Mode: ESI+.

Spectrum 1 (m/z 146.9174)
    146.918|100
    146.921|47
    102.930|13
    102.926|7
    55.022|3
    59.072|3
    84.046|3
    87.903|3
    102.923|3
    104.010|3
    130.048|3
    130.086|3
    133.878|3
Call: Likely inorganic or metal-containing ion. tR 57 s.

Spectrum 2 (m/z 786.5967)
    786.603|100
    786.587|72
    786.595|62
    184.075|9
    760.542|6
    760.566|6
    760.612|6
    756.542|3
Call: Best ion formula, uncertain: C44H85NO8P+. tR 636 s.
Peak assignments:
  184.075: C12H10NO+
  786.595: C44H85NO8P+ (precursor)
  786.603: C44H85NO8P+ (precursor)

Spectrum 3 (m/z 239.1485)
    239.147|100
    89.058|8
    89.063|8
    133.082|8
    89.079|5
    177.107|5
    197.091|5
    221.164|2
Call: Best ion formula, uncertain: C10H23O6+. tR 704 s.

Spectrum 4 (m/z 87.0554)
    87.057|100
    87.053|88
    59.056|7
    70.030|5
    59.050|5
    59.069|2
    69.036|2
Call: Ion C3H7N2O+, likely [M+H]+ of C3H6N2O; structure open. tR 1077 s.

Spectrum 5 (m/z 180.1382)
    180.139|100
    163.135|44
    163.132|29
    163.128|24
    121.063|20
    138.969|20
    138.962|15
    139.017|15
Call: Best ion formula, uncertain: C11H18NO+. tR 1166 s.

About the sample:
Organism or sample type: Homo sapiens
Preparation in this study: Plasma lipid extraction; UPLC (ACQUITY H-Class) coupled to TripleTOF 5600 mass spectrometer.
Material: plasma
Data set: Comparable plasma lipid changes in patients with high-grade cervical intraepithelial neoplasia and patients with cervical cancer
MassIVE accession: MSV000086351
